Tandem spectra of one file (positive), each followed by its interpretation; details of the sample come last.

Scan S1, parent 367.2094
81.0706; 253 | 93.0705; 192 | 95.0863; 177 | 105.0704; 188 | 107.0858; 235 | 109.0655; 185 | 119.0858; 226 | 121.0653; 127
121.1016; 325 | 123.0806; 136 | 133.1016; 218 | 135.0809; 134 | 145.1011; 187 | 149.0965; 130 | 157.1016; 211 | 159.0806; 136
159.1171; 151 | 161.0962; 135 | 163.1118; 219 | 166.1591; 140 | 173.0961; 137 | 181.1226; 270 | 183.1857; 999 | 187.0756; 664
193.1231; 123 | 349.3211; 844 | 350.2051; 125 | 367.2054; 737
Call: C18H32NaO6+; most likely C18H32O6 as [M+Na]+. No structure assigned. Another ion of the same compound would help confirm this. (p = 0.84). Observed at 576 s.
Assigned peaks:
  81.0706 C6H9+
  93.0705 C7H9+
  95.0863 C7H11+
  105.0704 C8H9+
  107.0858 C8H11+
  109.0655 C7H9O+
  119.0858 C9H11+
  121.0653 C8H9O+
  123.0806 C8H11O+
  135.0809 C9H11O+
  149.0965 C10H13O+
  157.1016 C12H13+
  159.0806 C11H11O+
  159.1171 C12H15+
  161.0962 C11H13O+
  163.1118 C11H15O+
  173.0961 C12H13O+
  181.1226 C11H17O2+
  187.0756 C12H11O2+
  193.1231 C12H17O2+

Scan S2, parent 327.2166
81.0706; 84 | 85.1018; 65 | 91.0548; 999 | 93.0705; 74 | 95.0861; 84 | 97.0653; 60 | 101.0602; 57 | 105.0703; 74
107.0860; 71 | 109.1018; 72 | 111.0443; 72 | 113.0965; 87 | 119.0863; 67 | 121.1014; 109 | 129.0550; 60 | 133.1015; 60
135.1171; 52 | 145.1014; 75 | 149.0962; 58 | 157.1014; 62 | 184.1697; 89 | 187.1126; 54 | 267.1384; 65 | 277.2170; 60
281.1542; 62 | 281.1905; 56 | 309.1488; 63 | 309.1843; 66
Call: Ion formula probably C18H31O5+. (p = 0.84). Observed at 576 s.
Assigned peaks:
  81.0706 C6H9+
  85.1018 C6H13+
  91.0548 C7H7+
  93.0705 C7H9+
  95.0861 C7H11+
  97.0653 C6H9O+
  101.0602 C5H9O2+
  105.0703 C8H9+
  107.0860 C8H11+
  109.1018 C8H13+
  111.0443 C6H7O2+
  113.0965 C7H13O+
  119.0863 C9H11+
  129.0550 C6H9O3+
  135.1171 C10H15+
  149.0962 C10H13O+
  157.1014 C12H13+

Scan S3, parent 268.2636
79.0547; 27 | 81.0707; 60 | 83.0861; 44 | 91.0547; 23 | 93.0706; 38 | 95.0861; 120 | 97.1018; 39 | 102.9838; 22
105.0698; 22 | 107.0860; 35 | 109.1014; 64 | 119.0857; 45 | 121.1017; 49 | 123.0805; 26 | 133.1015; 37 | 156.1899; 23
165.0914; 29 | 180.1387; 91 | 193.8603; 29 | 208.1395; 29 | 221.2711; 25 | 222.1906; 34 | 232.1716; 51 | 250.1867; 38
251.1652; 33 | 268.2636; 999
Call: Ion formula probably C17H34NO+. (p = 0.81). Observed at 578 s.
Assigned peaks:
  79.0547 C6H7+
  81.0707 C6H9+
  83.0861 C6H11+
  91.0547 C7H7+
  93.0706 C7H9+
  95.0861 C7H11+
  97.1018 C7H13+
  105.0698 C8H9+
  107.0860 C8H11+
  109.1014 C8H13+
  119.0857 C9H11+
  123.0805 C8H11O+
  268.2636 C17H34NO+ (precursor)

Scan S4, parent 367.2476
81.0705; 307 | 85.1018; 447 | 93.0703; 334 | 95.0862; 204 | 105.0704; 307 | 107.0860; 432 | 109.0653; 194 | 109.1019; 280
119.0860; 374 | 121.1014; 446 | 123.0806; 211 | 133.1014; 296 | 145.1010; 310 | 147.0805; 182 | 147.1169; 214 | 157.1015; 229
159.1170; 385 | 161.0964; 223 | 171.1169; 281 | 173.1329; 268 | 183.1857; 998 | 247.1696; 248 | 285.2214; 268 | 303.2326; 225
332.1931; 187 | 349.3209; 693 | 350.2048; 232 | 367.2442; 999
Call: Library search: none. Formula: undetermined. Neutral losses: CH2O2 + H2O to 303.2326. By mass alone: 173.1329 C13H17+, 159.1170 C12H15+, 157.1015 C12H13+, 147.1169 C11H15+, 147.0805 C10H11O+, 123.0806 C8H11O+, 119.0860 C9H11+, 109.1019 C8H13+, 109.0653 C7H9O+, 107.0860 C8H11+, 105.0704 C8H9+, 95.0862 C7H11+, 93.0703 C7H9+, 85.1018 C6H13+, 81.0705 C6H9+. Observed at 578 s.

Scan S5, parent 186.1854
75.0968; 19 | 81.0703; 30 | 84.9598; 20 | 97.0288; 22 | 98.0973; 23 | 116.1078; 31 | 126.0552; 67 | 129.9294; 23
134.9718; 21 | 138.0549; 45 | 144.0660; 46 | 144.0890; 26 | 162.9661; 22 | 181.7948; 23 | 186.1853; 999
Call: Ion formula probably C11H24NO+. The call may need more than this one scan. Observed at 579 s.

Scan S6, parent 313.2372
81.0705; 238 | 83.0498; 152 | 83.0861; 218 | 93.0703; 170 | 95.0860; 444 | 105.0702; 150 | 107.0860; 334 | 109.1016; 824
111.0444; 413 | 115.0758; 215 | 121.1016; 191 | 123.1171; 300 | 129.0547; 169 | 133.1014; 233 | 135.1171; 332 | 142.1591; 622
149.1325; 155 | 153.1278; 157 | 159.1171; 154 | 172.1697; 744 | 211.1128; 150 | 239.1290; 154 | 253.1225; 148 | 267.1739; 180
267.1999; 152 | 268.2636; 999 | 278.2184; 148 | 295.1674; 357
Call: C18H33O4+; most likely C18H32O4 as [M+H]+. No structure assigned. (p = 0.74). Observed at 580 s.
Assigned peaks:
  81.0705 C6H9+
  83.0498 C5H7O+
  83.0861 C6H11+
  93.0703 C7H9+
  95.0860 C7H11+
  105.0702 C8H9+
  107.0860 C8H11+
  109.1016 C8H13+
  111.0444 C6H7O2+
  115.0758 C6H11O2+
  123.1171 C9H15+
  129.0547 C6H9O3+
  135.1171 C10H15+
  149.1325 C11H17+
  153.1278 C10H17O+
  159.1171 C12H15+

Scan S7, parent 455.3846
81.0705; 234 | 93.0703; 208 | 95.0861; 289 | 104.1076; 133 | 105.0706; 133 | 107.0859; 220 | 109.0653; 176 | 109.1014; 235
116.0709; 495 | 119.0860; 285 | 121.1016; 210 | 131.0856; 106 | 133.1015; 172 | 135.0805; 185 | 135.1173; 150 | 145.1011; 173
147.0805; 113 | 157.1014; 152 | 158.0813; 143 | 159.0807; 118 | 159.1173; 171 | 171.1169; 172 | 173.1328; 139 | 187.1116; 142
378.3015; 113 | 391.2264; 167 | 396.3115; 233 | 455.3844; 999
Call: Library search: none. Ranked ion formulas (unconfirmed): C26H51N2O4+ (score 0.80, explains 91%). Top candidate: [M+H]+ of C26H50N2O4. Under C26H51N2O4+: main product ions: 396.3115 C23H42NO4+, 378.3015 C23H40NO3+, 187.1116 C13H15O+, 173.1328 C13H17+, 171.1169 C13H15+, 159.1173 C12H15+, 159.0807 C11H11O+, 158.0813 C7H12NO3+, 157.1014 C12H13+, 147.0805 C10H11O+, 135.1173 C10H15+, 135.0805 C9H11O+, 131.0856 C10H11+, 119.0860 C9H11+, 116.0709 C5H10NO2+, 109.1014 C8H13+, 109.0653 C7H9O+, 107.0859 C8H11+, 105.0706 C8H9+, 104.1076 C5H14NO+, 95.0861 C7H11+, 93.0703 C7H9+, 81.0705 C6H9+. Neutral losses: C3H9N to 396.3115. Observed at 586 s.

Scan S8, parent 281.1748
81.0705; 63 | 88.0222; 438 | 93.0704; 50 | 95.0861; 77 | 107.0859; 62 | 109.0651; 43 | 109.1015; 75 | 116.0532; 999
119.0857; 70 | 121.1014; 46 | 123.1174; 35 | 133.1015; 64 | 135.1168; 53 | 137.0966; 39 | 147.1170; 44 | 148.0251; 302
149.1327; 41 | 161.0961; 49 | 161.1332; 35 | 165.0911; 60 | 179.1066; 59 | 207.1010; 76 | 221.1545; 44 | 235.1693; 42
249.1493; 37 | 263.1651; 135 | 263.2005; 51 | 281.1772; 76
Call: Composition C16H25O4+; not identified further. Some main peaks are unassigned, so the spectrum may be mixed. Observed at 588 s.

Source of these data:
Source given for the study: environmental samples
Instrument: Q Exactive
Setting: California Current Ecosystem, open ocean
Material: seawater dissolved organic matter
Extract: solid-phase extraction, PPL cartridge
Dataset: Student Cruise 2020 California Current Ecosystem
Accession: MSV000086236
